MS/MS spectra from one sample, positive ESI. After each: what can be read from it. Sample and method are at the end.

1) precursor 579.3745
{121.0651, 3} / {134.0963, 1} / {149.0828, 2} / {161.0589, 2} / {164.1075, 100} C10H14NO+ / {165.1103, 11} / {166.1122, 1} / {190.0838, 1} /
{217.1198, 1} / {260.1274, 4} / {261.1288, 1} / {274.1436, 30} C16H20NO3+ / {275.1462, 5} / {276.1440, 1} / {292.1537, 5} C16H22NO4+ / {293.1578, 2} /
{404.2430, 11} C23H34NO5+ (loss of C7H17N3O2) / {405.2452, 3} / {432.2390, 70} C24H34NO6+ (loss of C6H17N3O) / {433.2415, 18} / {434.2440, 4} / {454.2228, 1} / {545.3213, 43} / {546.3251, 13} /
{546.4112, 1} / {547.3284, 4}
Best ion formula, uncertain: C30H51N4O7+. Confidence 0.51. RT = 309 s

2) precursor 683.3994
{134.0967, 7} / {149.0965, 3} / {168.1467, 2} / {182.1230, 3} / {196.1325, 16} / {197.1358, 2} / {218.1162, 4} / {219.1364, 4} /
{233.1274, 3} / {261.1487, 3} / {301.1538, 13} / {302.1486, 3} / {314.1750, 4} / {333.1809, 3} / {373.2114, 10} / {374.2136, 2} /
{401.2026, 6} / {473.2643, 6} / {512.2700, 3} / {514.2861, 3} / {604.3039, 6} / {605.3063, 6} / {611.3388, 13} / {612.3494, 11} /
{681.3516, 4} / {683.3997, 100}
By mass alone: 149.0965 C10H13O+, 134.0967 C9H12N+. Formula: undetermined. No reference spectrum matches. RT = 323 s

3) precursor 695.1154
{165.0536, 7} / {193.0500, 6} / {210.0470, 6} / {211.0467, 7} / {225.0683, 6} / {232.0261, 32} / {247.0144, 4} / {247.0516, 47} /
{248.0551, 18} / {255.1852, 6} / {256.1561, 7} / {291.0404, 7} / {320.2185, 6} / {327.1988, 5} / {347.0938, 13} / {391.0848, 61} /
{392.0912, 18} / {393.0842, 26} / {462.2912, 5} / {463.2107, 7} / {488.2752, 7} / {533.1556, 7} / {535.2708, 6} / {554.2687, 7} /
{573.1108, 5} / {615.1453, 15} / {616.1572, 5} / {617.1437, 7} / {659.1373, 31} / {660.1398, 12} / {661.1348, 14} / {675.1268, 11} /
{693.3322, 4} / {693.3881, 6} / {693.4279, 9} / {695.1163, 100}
Precursor loses HCl to 659.1373, HPO3 to 615.1453. Formula: undetermined. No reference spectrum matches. RT = 324 s

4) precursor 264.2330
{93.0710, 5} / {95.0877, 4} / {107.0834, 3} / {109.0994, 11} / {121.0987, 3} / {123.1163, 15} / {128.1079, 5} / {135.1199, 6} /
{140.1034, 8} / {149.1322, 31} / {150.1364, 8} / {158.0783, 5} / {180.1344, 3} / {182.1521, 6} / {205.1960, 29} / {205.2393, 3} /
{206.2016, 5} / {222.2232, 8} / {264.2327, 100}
Precursor loses C2H2O to 222.2232. Ranked ion formulas (unconfirmed): C17H30NO+, score 0.70. Top candidate: [M+H]+ of C17H29NO. If C17H30NO+: peaks explained: 205.1960 C15H25+, 149.1322 C11H17+, 128.1079 C7H14NO+, 123.1163 C9H15+. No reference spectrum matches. RT = 342 s

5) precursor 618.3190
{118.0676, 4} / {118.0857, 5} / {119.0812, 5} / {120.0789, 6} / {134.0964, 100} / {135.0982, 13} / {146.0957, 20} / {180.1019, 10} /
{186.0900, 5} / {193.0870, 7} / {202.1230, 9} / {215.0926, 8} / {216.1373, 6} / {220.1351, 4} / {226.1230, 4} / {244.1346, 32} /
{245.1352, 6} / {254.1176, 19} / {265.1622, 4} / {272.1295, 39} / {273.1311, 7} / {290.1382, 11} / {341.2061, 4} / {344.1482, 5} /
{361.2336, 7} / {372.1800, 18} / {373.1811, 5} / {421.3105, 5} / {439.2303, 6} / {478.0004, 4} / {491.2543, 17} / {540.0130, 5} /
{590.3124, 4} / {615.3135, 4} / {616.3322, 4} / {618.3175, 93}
By mass alone: 146.0957 C10H12N+, 134.0964 C9H12N+, 119.0812 C4H11N2O2+, 118.0857 C5H12NO2+. Formula: undetermined. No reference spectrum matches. RT = 345 s

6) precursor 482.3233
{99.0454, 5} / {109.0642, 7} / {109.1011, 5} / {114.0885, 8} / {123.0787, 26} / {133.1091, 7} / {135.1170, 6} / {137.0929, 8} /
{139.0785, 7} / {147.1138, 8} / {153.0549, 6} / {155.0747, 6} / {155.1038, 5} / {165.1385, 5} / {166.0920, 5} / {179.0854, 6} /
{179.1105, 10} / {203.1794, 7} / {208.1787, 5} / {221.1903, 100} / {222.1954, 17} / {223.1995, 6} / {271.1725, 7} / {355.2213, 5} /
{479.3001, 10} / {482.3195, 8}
By mass alone: 165.1385 C10H17N2+, 153.0549 C8H9O3+, 135.1170 C10H15+, 109.1011 C8H13+. Formula: undetermined. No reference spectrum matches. RT = 348 s

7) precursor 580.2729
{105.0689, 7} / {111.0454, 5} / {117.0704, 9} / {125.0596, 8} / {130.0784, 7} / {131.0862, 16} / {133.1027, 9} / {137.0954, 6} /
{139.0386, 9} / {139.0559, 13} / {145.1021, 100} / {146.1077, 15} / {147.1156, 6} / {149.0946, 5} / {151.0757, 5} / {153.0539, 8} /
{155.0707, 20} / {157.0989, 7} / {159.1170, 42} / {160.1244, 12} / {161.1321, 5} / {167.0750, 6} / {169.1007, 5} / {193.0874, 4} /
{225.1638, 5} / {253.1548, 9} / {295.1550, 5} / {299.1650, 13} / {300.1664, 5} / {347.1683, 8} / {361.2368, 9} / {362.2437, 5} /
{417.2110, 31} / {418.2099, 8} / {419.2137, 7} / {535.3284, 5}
By mass alone: 169.1007 C13H13+, 161.1321 C12H17+, 159.1170 C12H15+, 155.0707 C8H11O3+, 145.1021 C11H13+, 131.0862 C10H11+, 117.0704 C9H9+. Formula: undetermined. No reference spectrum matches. RT = 355 s

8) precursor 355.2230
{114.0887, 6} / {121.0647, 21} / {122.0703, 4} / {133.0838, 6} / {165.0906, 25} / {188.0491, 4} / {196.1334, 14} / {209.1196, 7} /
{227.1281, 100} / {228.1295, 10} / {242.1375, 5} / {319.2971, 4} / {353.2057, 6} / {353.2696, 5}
Ranked ion formulas (unconfirmed): C18H31N2O5+, score 0.49. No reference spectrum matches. RT = 356 s

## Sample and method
Organism: Cyanobacteria
Acquired on: maXis
Project: Cyanobacteria Plate 32 33 34
